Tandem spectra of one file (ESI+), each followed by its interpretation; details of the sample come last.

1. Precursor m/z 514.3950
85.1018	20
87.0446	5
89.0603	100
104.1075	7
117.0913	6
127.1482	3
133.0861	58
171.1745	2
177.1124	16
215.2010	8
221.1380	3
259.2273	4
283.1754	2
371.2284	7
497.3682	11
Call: Tentatively CCCCCCCCCOCCOCCOCCOCCOCCOCCOCCOCCO (C25H52O9, [M+NH4]+). Likely class: Organooxygen compounds. Estimated probability 0.65. Eluted at 10.0 min.
Peak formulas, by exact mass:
- m/z 85.1018 C6H13+
- m/z 87.0446 C4H7O2+
- m/z 89.0603 C4H9O2+
- m/z 117.0913 C6H13O2+
- m/z 133.0861 C6H13O3+
- m/z 177.1124 C8H17O4+
- m/z 215.2010 C13H27O2+
- m/z 259.2273 C15H31O3+
- m/z 371.2284 C16H35O9+ loss of C9H21N
Candidates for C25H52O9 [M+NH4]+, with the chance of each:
- CCCCCCCCCOCCOCCOCCOCCOCCOCCOCCOCCO (65%)
- something else (35%)

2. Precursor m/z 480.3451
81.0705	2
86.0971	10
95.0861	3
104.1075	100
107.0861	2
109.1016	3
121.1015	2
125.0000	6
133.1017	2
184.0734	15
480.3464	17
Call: Probably LPC O-16:1, C24H50NO6P, as [M+H]+. Estimated probability 0.78. Eluted at 10.0 min.
Peak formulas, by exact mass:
- m/z 86.0971 C5H12N+
- m/z 104.1075 C5H14NO+
- m/z 125.0000 C2H6O4P+
- m/z 184.0734 C5H15NO4P+
- m/z 480.3464 C24H51NO6P+ precursor

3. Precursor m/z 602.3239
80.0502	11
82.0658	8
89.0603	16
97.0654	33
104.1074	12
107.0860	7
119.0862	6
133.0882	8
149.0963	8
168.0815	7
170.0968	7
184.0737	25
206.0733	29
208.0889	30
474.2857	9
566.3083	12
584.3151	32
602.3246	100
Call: Precursor loses H2O to 584.3151. Candidate ion formulas, none certain: C33H49NO7P+ (score 0.85, explains 91%). Assuming C33H49NO7P+: assigned ions: 584.3151 C33H47NO6P+, 184.0737 C5H15NO4P+, 170.0968 C12H12N+, 168.0815 C12H10N+, 149.0963 C10H13O+, 119.0862 C9H11+, 107.0860 C8H11+, 104.1074 C5H14NO+, 97.0654 C6H9O+, 82.0658 C5H8N+, 80.0502 C5H6N+. Eluted at 10.0 min.

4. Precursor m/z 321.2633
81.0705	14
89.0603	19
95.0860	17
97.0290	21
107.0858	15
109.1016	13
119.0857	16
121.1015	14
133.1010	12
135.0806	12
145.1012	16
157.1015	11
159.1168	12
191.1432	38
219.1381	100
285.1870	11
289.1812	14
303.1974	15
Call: Likely formula C17H36O5 ([M+H]+, ion C17H37O5+). Likely class: Organooxygen compounds. A better scan would help confirm this. Estimated probability 0.91. Eluted at 10.0 min.
Peak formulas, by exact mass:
- m/z 81.0705 C6H9+
- m/z 95.0860 C7H11+
- m/z 97.0290 C5H5O2+
- m/z 107.0858 C8H11+
- m/z 109.1016 C8H13+
- m/z 119.0857 C9H11+
- m/z 121.1015 C9H13+
- m/z 133.1010 C10H13+ loss of C7H24O5
- m/z 135.0806 C9H11O+ loss of C8H26O4
- m/z 159.1168 C12H15+ loss of C5H22O5
Candidates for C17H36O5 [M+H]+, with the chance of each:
- 2-[2-[2-(2-nonoxyethoxy)ethoxy]ethoxy]ethanol, CCCCCCCCCOCCOCCOCCOCCO (24%)
- something else (76%)

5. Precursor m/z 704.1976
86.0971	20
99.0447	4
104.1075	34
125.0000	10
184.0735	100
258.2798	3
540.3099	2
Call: Fragments with one fitting formula: 104.1075 C5H14NO+, 86.0971 C5H12N+. Commonly read as 104.1075 (choline), though other structures fit. Eluted at 10.0 min.

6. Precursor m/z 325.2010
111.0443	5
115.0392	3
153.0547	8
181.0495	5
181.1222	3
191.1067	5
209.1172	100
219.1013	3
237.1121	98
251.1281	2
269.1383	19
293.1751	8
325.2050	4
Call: Likely formula C18H28O5 ([M+H]+, ion C18H29O5+). Estimated probability 0.84. Eluted at 10.1 min.
Peak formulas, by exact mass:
- m/z 111.0443 C6H7O2+
- m/z 153.0547 C8H9O3+ loss of C10H20O2
- m/z 181.0495 C9H9O4+ loss of C9H20O
- m/z 191.1067 C12H15O2+ loss of C6H14O3
- m/z 209.1172 C12H17O3+ loss of C6H12O2
- m/z 237.1121 C13H17O4+ loss of C5H12O
- m/z 293.1751 C17H25O4+ loss of CH4O
- m/z 325.2050 C18H29O5+ precursor

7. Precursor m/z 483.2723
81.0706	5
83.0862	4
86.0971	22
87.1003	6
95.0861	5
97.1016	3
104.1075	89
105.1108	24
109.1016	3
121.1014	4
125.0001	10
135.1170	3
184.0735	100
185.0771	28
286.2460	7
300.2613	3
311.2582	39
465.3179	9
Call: Fragments with one fitting formula: 104.1075 C5H14NO+, 95.0861 C7H11+, 86.0971 C5H12N+, 81.0706 C6H9+. Commonly read as 104.1075 (choline), though other structures fit. Eluted at 9.9 min.

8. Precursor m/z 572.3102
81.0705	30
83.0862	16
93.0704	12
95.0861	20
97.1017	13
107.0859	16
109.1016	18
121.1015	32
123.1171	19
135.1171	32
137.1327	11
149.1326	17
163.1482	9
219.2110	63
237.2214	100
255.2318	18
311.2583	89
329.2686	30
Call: Probably SQMG 16:1, C25H46O11S, as [M+NH4]+. Estimated probability 0.79. Eluted at 9.9 min.
Peak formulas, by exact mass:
- m/z 81.0705 C6H9+
- m/z 83.0862 C6H11+
- m/z 93.0704 C7H9+
- m/z 95.0861 C7H11+
- m/z 97.1017 C7H13+
- m/z 107.0859 C8H11+
- m/z 109.1016 C8H13+
- m/z 121.1015 C9H13+
- m/z 123.1171 C9H15+
- m/z 135.1171 C10H15+
- m/z 137.1327 C10H17+
- m/z 149.1326 C11H17+
- m/z 163.1482 C12H19+
- m/z 219.2110 C16H27+
- m/z 237.2214 C16H29O+
- m/z 255.2318 C16H31O2+
- m/z 311.2583 C19H35O3+

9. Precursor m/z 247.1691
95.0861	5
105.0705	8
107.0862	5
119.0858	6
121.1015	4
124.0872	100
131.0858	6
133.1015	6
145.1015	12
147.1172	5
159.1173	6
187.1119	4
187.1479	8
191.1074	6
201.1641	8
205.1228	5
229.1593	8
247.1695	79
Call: Composition C16H23O2+; not identified further. Eluted at 10.3 min.

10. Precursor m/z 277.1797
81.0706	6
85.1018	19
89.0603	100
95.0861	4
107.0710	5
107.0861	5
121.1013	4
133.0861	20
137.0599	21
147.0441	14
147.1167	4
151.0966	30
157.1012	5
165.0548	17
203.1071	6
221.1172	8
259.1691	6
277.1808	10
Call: Likely formula C17H24O3 ([M+H]+, ion C17H25O3+). Estimated probability 0.79. Eluted at 10.0 min.
Peak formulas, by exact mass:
- m/z 81.0706 C6H9+ loss of C11H16O3
- m/z 85.1018 C6H13+ loss of C11H12O3
- m/z 95.0861 C7H11+ loss of C10H14O3
- m/z 107.0710 C4H11O3+ loss of C13H14
- m/z 107.0861 C8H11+ loss of C9H14O3
- m/z 121.1013 C9H13+ loss of C8H12O3
- m/z 137.0599 C8H9O2+ loss of C9H16O
- m/z 147.0441 C9H7O2+ loss of C8H18O
- m/z 147.1167 C11H15+ loss of C6H10O3
- m/z 157.1012 C12H13+ loss of C5H12O3
- m/z 165.0548 C9H9O3+ loss of C8H16
- m/z 203.1071 C13H15O2+ loss of C4H10O
- m/z 221.1172 C13H17O3+ loss of C4H8
- m/z 277.1808 C17H25O3+ precursor

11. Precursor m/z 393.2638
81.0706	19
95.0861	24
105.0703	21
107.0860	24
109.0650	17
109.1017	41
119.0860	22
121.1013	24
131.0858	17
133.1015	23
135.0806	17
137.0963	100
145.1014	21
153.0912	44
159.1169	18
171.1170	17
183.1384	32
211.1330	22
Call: Likely formula C23H36O5 ([M+H]+, ion C23H37O5+). A better scan would help confirm this. Estimated probability 0.77. Eluted at 10.2 min.
Peak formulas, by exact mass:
- m/z 81.0706 C6H9+
- m/z 95.0861 C7H11+
- m/z 105.0703 C8H9+
- m/z 107.0860 C8H11+
- m/z 109.0650 C7H9O+
- m/z 109.1017 C8H13+
- m/z 119.0860 C9H11+
- m/z 121.1013 C9H13+
- m/z 131.0858 C10H11+
- m/z 133.1015 C10H13+
- m/z 135.0806 C9H11O+
- m/z 137.0963 C9H13O+
- m/z 153.0912 C9H13O2+
- m/z 159.1169 C12H15+
- m/z 171.1170 C13H15+
- m/z 183.1384 C11H19O2+
- m/z 211.1330 C12H19O3+ loss of C11H18O2
Candidates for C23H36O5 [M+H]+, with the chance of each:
- CC1=C2C(O)C(=O)C3(C)C(C)CC4OCC4(C)C3C(C)C(O)(CC1O)C2(C)C (6%)
- CC1=C2C(C)C(=O)C3(C)C(O)CC4OCC4(C)C3C(C)C(O)(CC1O)C2(C)C (4%)
- something else (90%)

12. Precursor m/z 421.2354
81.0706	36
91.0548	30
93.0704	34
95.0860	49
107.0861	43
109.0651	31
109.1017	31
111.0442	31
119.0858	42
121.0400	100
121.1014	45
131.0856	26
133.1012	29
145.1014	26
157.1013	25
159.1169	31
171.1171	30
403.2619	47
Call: Best ion formula, uncertain: C20H38O7P+. A better scan would help confirm this. Estimated probability 0.77. Eluted at 9.9 min.
Peak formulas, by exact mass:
- m/z 81.0706 C6H9+
- m/z 91.0548 C7H7+
- m/z 93.0704 C7H9+
- m/z 95.0860 C7H11+
- m/z 107.0861 C8H11+
- m/z 109.0651 C7H9O+
- m/z 109.1017 C8H13+
- m/z 111.0442 C6H7O2+
- m/z 119.0858 C9H11+
- m/z 121.1014 C9H13+
- m/z 131.0856 C10H11+
- m/z 133.1012 C10H13+
- m/z 157.1013 C12H13+
- m/z 159.1169 C12H15+
- m/z 171.1171 C13H15+

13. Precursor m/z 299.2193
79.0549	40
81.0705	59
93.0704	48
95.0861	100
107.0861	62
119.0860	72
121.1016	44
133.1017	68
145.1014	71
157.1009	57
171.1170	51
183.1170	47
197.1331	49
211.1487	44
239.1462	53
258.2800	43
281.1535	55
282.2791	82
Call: Composition C15H32NaO4+; not identified further. Another ion of the same compound would help confirm this. Eluted at 10.0 min.

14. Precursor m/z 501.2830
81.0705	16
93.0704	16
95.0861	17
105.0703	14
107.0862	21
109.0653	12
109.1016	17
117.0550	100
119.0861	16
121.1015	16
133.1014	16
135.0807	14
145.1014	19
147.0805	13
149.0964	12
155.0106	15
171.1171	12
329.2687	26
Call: Tentatively the lipid LPG 16:0;O (C22H45O10P, [M+H]+). Estimated probability 0.66. Eluted at 9.8 min.
Peak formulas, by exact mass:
- m/z 81.0705 C6H9+
- m/z 93.0704 C7H9+
- m/z 95.0861 C7H11+
- m/z 105.0703 C8H9+
- m/z 107.0862 C8H11+
- m/z 109.0653 C7H9O+
- m/z 109.1016 C8H13+
- m/z 117.0550 C5H9O3+
- m/z 119.0861 C9H11+
- m/z 121.1015 C9H13+
- m/z 133.1014 C10H13+
- m/z 135.0807 C9H11O+
- m/z 147.0805 C10H11O+
- m/z 149.0964 C10H13O+
- m/z 155.0106 C3H8O5P+
- m/z 171.1171 C13H15+
- m/z 329.2687 C19H37O4+ loss of C3H9O6P

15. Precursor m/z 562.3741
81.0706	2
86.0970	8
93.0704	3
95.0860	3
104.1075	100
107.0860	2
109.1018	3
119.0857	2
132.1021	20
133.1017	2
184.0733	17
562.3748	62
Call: Tentatively LDGCC 22:6, CCC=CCC=CCC=CCC=CCC=CCC=CCCC(=O)OCC(O)COC(OCC[N+](C)(C)C)C(=O)[O-] or a related isomer (C32H51NO7, [M+H]+). Estimated probability 0.65. Eluted at 10.1 min.
Peak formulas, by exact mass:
- m/z 86.0970 C5H12N+
- m/z 104.1075 C5H14NO+
- m/z 132.1021 C6H14NO2+
- m/z 184.0733 C9H12O4+•
- m/z 562.3748 C32H52NO7+ precursor
Candidates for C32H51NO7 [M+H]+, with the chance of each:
- LDGCC 22:6, CCC=CCC=CCC=CCC=CCC=CCC=CCCC(=O)OCC(O)COC(OCC[N+](C)(C)C)C(=O)[O-] (65%)
- CCC=CCC=CCC=CCC=CCC=CCC=CCCC(=O)OC(CO)COC(OCC[N+](C)(C)C)C(=O)[O-] (in silico) (3%)
- something else (32%)

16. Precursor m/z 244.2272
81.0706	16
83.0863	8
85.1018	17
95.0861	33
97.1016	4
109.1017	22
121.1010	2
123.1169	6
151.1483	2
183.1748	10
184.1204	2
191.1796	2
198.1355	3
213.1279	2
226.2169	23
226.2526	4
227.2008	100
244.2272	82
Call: Tentatively N-lauroylethanolamine, CCCCCCCCCCCC(=O)NCCO or a related isomer (C14H29NO2, [M+H]+). Likely class: Organonitrogen compounds. Estimated probability 0.51. Eluted at 9.8 min.
Peak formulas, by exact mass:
- m/z 81.0706 C6H9+ loss of C8H21NO2
- m/z 83.0863 C6H11+ loss of C8H19NO2
- m/z 85.1018 C6H13+ loss of C8H17NO2
- m/z 95.0861 C7H11+ loss of C7H19NO2
- m/z 97.1016 C7H13+ loss of C7H17NO2
- m/z 109.1017 C8H13+ loss of C6H17NO2
- m/z 123.1169 C9H15+ loss of C5H15NO2
- m/z 183.1748 C12H23O+ loss of C2H7NO
- m/z 226.2169 C14H28NO+ loss of H2O
- m/z 227.2008 C14H27O2+ loss of NH3
- m/z 244.2272 C14H30NO2+ precursor
Candidates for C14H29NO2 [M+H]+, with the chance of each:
- N-lauroylethanolamine, CCCCCCCCCCCC(=O)NCCO (51%)
- N-(3-hydroxypropyl)undecanamide, CCCCCCCCCCC(=O)NCCCO (11%)
- 2-aminoethyl dodecanoate, CCCCCCCCCCCC(=O)OCCN (5%)
- something else (33%)

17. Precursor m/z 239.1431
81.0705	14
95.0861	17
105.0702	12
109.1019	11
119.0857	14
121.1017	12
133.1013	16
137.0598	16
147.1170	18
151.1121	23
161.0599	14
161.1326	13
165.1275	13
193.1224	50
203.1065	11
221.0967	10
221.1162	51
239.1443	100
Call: Best ion formula, uncertain: C17H19O+. Estimated probability 0.89. Eluted at 9.9 min.
Peak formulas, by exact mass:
- m/z 81.0705 C6H9+ loss of C11H10O
- m/z 95.0861 C7H11+ loss of C10H8O
- m/z 105.0702 C8H9+ loss of C9H10O
- m/z 109.1019 C8H13+ loss of C9H6O
- m/z 119.0857 C9H11+ loss of C8H8O
- m/z 121.1017 C9H13+ loss of C8H6O
- m/z 133.1013 C10H13+ loss of C7H6O
- m/z 147.1170 C11H15+ loss of C6H4O
- m/z 151.1121 C10H15O+ loss of C7H4
- m/z 239.1443 C17H19O+ precursor

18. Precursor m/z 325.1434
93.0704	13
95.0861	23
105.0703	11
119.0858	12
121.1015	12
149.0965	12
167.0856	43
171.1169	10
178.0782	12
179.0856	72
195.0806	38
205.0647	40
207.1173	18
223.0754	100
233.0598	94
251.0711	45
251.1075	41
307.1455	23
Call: Likely formula C20H20O4 ([M+H]+, ion C20H21O4+). Estimated probability 0.86. Eluted at 10.3 min.
Peak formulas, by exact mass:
- m/z 93.0704 C7H9+
- m/z 95.0861 C7H11+
- m/z 105.0703 C8H9+
- m/z 119.0858 C9H11+
- m/z 121.1015 C9H13+
- m/z 149.0965 C10H13O+ loss of C10H8O3
- m/z 167.0856 C13H11+ loss of C7H10O4
- m/z 171.1169 C13H15+ loss of C7H6O4
- m/z 178.0782 C14H10+•
- m/z 179.0856 C14H11+ loss of C6H10O4
- m/z 195.0806 C14H11O+ loss of C6H10O3
- m/z 205.0647 C15H9O+ loss of C5H12O3
- m/z 207.1173 C16H15+ loss of C4H6O4
- m/z 223.0754 C15H11O2+ loss of C5H10O2
- m/z 251.0711 C16H11O3+ loss of C4H10O
- m/z 251.1075 C17H15O2+ loss of C3H6O2

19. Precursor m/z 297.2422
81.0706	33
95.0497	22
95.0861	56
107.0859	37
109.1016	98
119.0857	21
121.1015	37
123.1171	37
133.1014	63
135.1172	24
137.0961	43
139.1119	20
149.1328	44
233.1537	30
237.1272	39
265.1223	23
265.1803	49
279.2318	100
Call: Likely formula C18H32O3 ([M+H]+, ion C18H33O3+). Estimated probability 0.85. Eluted at 10.2 min.
Peak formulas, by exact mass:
- m/z 81.0706 C6H9+
- m/z 95.0497 C6H7O+
- m/z 95.0861 C7H11+
- m/z 107.0859 C8H11+ loss of C10H22O3
- m/z 109.1016 C8H13+ loss of C10H20O3
- m/z 119.0857 C9H11+ loss of C9H22O3
- m/z 121.1015 C9H13+ loss of C9H20O3
- m/z 123.1171 C9H15+ loss of C9H18O3
- m/z 133.1014 C10H13+ loss of C8H20O3
- m/z 135.1172 C10H15+ loss of C8H18O3
- m/z 137.0961 C9H13O+ loss of C9H20O2
- m/z 139.1119 C9H15O+ loss of C9H18O2
- m/z 149.1328 C11H17+ loss of C7H16O3

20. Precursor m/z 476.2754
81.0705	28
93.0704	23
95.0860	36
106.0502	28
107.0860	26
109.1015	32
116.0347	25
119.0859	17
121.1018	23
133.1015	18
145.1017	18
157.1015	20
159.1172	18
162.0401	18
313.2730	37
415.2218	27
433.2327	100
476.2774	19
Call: Tentatively the lipid LPE 16:0 (C21H44NO7P, [M+Na]+). Another ion of the same compound would help confirm this. Estimated probability 0.68. Eluted at 10.2 min.
Peak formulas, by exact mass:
- m/z 81.0705 C6H9+
- m/z 93.0704 C7H9+
- m/z 95.0860 C7H11+
- m/z 106.0502 C3H8NO3+
- m/z 107.0860 C8H11+
- m/z 109.1015 C8H13+
- m/z 116.0347 C4H6NO3+
- m/z 119.0859 C9H11+
- m/z 121.1018 C9H13+
- m/z 133.1015 C10H13+
- m/z 157.1015 C12H13+
- m/z 159.1172 C12H15+
- m/z 433.2327 C19H39NaO7P+ loss of C2H5N
- m/z 476.2774 C21H44NNaO7P+ precursor

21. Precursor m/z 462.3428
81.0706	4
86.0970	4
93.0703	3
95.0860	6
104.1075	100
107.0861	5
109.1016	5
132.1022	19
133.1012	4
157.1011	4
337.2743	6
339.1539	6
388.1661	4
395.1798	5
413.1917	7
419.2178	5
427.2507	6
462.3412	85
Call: Candidate ion formulas, none certain: C24H48NO7+ (score 0.57, explains 66%). Assuming C24H48NO7+: peaks explained: 337.2743 C21H37O3+, 133.1012 C10H13+, 109.1016 C8H13+, 107.0861 C8H11+, 95.0860 C7H11+, 81.0706 C6H9+. Eluted at 9.9 min.

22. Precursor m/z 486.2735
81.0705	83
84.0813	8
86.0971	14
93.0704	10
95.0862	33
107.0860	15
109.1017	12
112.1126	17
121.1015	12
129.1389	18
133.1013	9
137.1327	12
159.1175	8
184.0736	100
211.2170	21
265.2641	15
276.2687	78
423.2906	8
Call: Fragments with one fitting formula: 159.1175 C12H15+, 137.1327 C10H17+, 133.1013 C10H13+, 129.1389 C7H17N2+, 121.1015 C9H13+, 112.1126 C7H14N+, 109.1017 C8H13+, 107.0860 C8H11+, 95.0862 C7H11+, 93.0704 C7H9+, 86.0971 C5H12N+, 84.0813 C5H10N+, 81.0705 C6H9+. Eluted at 10.2 min.

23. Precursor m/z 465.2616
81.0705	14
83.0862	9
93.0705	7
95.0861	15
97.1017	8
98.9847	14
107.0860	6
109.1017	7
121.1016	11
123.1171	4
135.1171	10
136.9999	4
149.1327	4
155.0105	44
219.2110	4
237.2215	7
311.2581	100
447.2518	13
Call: Best ion formula, uncertain: C22H42O8P+. Estimated probability 0.81. Eluted at 10.1 min.
Peak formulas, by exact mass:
- m/z 81.0705 C6H9+
- m/z 83.0862 C6H11+
- m/z 93.0705 C7H9+
- m/z 95.0861 C7H11+
- m/z 97.1017 C7H13+
- m/z 98.9847 H4O4P+
- m/z 107.0860 C8H11+
- m/z 109.1017 C8H13+
- m/z 121.1016 C9H13+
- m/z 123.1171 C9H15+
- m/z 135.1171 C10H15+
- m/z 136.9999 C3H6O4P+
- m/z 149.1327 C11H17+
- m/z 155.0105 C3H8O5P+
- m/z 219.2110 C16H27+
- m/z 237.2215 C16H29O+
- m/z 311.2581 C19H35O3+ loss of C3H7O5P
- m/z 447.2518 C22H40O7P+ loss of H2O

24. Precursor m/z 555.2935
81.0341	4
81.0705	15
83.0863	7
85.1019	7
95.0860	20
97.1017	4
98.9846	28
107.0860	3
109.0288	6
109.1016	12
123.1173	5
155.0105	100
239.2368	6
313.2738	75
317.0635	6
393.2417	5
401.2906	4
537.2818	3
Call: Probably LPI 16:0, C25H49O12P, as [M+H-H2O]+. Estimated probability 0.82. Eluted at 10.2 min.
Peak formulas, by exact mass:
- m/z 81.0705 C6H9+
- m/z 83.0863 C6H11+
- m/z 85.1019 C6H13+
- m/z 95.0860 C7H11+
- m/z 97.1017 C7H13+
- m/z 98.9846 H4O4P+
- m/z 109.0288 C6H5O2+
- m/z 109.1016 C8H13+
- m/z 123.1173 C9H15+
- m/z 155.0105 C3H8O5P+
- m/z 239.2368 C16H31O+
- m/z 313.2738 C19H37O3+
- m/z 317.0635 C9H18O10P+
- m/z 393.2417 C19H38O6P+ loss of C6H10O5

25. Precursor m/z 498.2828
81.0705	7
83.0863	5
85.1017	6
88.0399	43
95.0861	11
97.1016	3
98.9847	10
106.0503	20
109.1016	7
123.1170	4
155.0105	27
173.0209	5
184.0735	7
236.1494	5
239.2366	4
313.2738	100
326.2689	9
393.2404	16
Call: Tentatively the lipid LPS 16:0 (C22H44NO9P, [M+H]+). Estimated probability 0.54. Eluted at 10.2 min.
Peak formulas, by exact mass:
- m/z 81.0705 C6H9+
- m/z 83.0863 C6H11+
- m/z 85.1017 C6H13+
- m/z 88.0399 C3H6NO2+
- m/z 95.0861 C7H11+
- m/z 98.9847 H4O4P+
- m/z 106.0503 C3H8NO3+
- m/z 109.1016 C8H13+
- m/z 155.0105 C3H8O5P+
- m/z 173.0209 C3H10O6P+
- m/z 184.0735 C5H15NO4P+
- m/z 236.1494 C10H22NO5+
- m/z 313.2738 C19H37O3+ loss of C3H8NO6P
- m/z 393.2404 C19H38O6P+ loss of C3H7NO3

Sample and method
Source given for the study: environmental samples
Acquired on: Q Exactive
Preparation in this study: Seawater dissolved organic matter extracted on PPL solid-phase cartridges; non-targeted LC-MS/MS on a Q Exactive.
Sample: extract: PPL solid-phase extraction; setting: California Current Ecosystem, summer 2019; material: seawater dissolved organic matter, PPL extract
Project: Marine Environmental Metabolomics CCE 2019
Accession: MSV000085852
